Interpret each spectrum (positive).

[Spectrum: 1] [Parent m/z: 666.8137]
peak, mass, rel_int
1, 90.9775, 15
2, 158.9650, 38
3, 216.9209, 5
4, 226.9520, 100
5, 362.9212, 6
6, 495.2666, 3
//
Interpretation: Reads as inorganic or metal-containing ion. Confidence 0.80. Elutes at 11.5 min.

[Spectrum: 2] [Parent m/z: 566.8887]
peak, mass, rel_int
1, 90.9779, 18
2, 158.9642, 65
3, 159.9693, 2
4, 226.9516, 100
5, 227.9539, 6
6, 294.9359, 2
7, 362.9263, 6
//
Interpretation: Reads as inorganic or metal-containing ion. Confidence 0.80. Elutes at 12.2 min.

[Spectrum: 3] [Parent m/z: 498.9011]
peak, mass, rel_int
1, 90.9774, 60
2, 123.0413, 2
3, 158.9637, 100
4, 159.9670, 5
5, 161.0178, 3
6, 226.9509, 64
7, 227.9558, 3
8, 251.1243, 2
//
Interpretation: Probably not a sample metabolite as such: salt cluster ion, C7H3O10F6Na6+. Confidence 0.96. Elutes at 12.0 min.

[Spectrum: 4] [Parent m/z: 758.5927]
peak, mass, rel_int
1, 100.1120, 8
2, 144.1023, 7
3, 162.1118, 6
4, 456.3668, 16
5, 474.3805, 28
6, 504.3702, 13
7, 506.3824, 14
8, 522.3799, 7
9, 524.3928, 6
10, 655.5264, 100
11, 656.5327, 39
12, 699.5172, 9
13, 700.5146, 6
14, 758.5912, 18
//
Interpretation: Small ions: 144.1023 C7H14NO2+, 100.1120 C6H14N+. Elutes at 9.6 min.

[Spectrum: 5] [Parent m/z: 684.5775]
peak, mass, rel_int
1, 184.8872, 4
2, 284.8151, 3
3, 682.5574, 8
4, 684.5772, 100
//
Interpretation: Reads as inorganic or metal-containing ion. This scan alone may not settle the call. Confidence 0.78. Elutes at 9.3 min.

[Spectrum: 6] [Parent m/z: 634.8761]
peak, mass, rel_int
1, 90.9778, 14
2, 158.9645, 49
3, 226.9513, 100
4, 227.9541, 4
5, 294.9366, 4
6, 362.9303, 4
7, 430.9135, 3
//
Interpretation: Reads as inorganic or metal-containing ion. Confidence 0.80. Elutes at 11.9 min.

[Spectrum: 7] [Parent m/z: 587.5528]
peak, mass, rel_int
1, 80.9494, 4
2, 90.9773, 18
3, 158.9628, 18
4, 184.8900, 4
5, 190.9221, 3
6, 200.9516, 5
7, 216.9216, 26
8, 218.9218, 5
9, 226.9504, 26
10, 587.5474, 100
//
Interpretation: Reads as inorganic or metal-containing ion. Confidence 0.80. Elutes at 10.7 min.

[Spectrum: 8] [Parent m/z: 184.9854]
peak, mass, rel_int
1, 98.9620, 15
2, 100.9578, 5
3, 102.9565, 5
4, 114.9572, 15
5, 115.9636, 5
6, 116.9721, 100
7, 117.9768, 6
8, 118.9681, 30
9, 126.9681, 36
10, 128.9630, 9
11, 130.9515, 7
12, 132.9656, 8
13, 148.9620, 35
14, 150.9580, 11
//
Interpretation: Reads as inorganic or metal-containing ion. Confidence 0.80. Elutes at 12.5 min.

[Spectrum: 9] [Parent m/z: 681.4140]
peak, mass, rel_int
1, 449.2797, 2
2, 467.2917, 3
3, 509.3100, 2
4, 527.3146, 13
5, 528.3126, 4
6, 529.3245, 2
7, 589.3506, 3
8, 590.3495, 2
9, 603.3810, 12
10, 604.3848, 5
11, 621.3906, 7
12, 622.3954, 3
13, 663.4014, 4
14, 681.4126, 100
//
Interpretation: [M+Na]+ of C42H58O6, probably Fucoxanthin, CC(=O)OC1CC(C)(C)C(=C=CC(C)=CC=CC(C)=CC=CC=C(C)C=CC=C(C)C(=O)CC23OC2(C)CC(O)CC3(C)C)C(C)(O)C1. Class: Prenol lipids. Confidence 0.80. Elutes at 8.4 min.
Peaks: m/z 449.2797 C31H38NaO+; m/z 467.2917 C31H40NaO2+; m/z 621.3906 C40H54NaO4+ (loss of C2H4O2); m/z 663.4014 C42H56NaO5+ (loss of H2O); m/z 681.4126 C42H58NaO6+ (precursor)
Candidates for C42H58O6 [M+Na]+, with the chance of each: Fucoxanthin, CC(=O)OC1CC(C)(C)C(=C=CC(C)=CC=CC(C)=CC=CC=C(C)C=CC=C(C)C(=O)CC23OC2(C)CC(O)CC3(C)C)C(C)(O)C1: 0.80; CC(=O)OC1CC(C)(C)C2(C=CC(C)=CC=CC(C)=CC=CC=C(C)C=CC=C(C)C(=O)CC34OC3(C)CC(O)CC4(C)C)OC2(C)C1: 0.03; other: 0.17

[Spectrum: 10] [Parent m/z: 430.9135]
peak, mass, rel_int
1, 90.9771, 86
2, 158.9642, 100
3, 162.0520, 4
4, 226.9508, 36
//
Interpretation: Reads as inorganic or metal-containing ion. Confidence 0.80. Elutes at 11.4 min.

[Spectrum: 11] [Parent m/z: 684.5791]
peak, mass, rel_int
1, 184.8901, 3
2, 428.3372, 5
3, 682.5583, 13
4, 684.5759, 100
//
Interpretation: Reads as inorganic or metal-containing ion. Confidence 0.80. Elutes at 9.3 min.

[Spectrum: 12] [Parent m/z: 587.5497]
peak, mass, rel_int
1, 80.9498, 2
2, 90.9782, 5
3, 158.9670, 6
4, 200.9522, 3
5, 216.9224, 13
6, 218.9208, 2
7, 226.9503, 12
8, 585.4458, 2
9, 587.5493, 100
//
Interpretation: Reads as inorganic or metal-containing ion. Confidence 0.80. Elutes at 10.9 min.

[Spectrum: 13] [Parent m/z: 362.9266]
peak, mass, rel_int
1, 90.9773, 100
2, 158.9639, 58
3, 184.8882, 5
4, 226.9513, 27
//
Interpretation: Reads as inorganic or metal-containing ion. Confidence 0.80. Elutes at 12.4 min.

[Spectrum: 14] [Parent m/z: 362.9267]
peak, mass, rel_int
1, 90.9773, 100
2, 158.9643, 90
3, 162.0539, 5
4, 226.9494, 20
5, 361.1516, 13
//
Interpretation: Reads as inorganic or metal-containing ion. Confidence 0.80. Elutes at 11.3 min.

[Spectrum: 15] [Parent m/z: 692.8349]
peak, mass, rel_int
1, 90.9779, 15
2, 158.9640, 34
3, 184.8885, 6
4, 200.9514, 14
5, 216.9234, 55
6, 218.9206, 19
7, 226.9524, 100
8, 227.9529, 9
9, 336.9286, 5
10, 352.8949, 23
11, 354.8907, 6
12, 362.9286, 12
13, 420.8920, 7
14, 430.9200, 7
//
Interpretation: Reads as inorganic or metal-containing ion. Confidence 0.80. Elutes at 12.4 min.

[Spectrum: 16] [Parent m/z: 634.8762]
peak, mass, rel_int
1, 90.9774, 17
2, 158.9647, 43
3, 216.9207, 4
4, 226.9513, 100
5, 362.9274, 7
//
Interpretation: Reads as inorganic or metal-containing ion. Confidence 0.80. Elutes at 11.3 min.

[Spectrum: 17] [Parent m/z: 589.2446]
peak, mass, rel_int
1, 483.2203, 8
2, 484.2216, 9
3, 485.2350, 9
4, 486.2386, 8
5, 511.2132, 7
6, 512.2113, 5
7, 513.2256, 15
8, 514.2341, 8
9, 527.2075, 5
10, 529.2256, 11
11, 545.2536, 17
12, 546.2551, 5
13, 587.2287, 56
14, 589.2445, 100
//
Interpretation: Tentative composition C35H33N4O5+. Elutes at 8.6 min.

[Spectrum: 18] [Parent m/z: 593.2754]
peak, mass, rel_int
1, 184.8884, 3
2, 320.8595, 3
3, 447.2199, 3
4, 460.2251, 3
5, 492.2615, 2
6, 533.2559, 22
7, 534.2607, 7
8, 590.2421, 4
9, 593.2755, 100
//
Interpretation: Precursor loses C2H4O2 to 533.2559, C6H10O4 to 447.2199. Elutes at 8.5 min.

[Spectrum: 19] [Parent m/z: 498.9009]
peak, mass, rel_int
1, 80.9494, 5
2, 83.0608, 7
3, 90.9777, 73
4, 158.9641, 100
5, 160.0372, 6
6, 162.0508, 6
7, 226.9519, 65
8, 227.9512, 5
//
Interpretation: Probably not a sample metabolite as such: salt cluster ion, C7H3O10F6Na6+. Confidence 0.96. Elutes at 10.9 min.

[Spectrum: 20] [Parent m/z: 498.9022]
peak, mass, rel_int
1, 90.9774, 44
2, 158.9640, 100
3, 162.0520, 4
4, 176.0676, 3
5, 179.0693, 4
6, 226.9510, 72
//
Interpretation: Probably not a sample metabolite as such: salt cluster ion, C7H3O10F6Na6+. Confidence 0.96. Elutes at 11.4 min.

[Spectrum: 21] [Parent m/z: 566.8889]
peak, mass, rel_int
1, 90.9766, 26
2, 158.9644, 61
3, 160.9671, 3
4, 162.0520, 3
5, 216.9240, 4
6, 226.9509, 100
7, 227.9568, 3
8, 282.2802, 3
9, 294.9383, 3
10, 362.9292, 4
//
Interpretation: Reads as inorganic or metal-containing ion. Confidence 0.80. Elutes at 11.2 min.

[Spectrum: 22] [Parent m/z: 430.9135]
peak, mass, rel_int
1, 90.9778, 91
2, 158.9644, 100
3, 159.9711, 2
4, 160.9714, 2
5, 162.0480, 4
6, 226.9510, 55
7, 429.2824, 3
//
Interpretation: Reads as inorganic or metal-containing ion. Confidence 0.80. Elutes at 11.9 min.

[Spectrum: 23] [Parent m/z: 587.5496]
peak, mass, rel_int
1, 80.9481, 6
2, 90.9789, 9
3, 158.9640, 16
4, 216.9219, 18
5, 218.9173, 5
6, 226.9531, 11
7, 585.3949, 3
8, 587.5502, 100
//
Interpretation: Reads as inorganic or metal-containing ion. Confidence 0.80. Elutes at 10.7 min.

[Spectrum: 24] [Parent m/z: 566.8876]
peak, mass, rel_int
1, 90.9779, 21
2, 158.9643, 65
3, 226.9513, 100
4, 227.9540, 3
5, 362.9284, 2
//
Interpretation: Reads as inorganic or metal-containing ion. Confidence 0.80. Elutes at 11.7 min.

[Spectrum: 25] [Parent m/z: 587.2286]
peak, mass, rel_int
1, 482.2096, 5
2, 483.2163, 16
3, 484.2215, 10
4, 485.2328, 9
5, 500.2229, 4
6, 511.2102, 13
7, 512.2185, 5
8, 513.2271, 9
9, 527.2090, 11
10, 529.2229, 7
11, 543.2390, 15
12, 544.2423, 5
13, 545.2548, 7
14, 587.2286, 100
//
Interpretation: Precursor loses CO2 to 543.2390, C2H4O2 to 527.2090, C2H2O3 to 513.2271. Elutes at 8.7 min.

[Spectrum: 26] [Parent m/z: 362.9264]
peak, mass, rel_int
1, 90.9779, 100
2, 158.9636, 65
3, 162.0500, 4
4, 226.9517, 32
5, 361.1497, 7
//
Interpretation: Reads as inorganic or metal-containing ion. Confidence 0.80. Elutes at 11.8 min.

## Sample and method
Species: Kyphosus hawaiiensis
MS platform: maXis
Preparation in this study: Gut section extracts analysed by untargeted LC-MS/MS on a maXis qTOF instrument; extraction blanks included.
Setting: farmed
Treatment: Sargassum diet
Material: stomach
Title: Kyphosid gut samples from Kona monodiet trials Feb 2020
Keywords: fish, seaweed, digestion, metabolomics
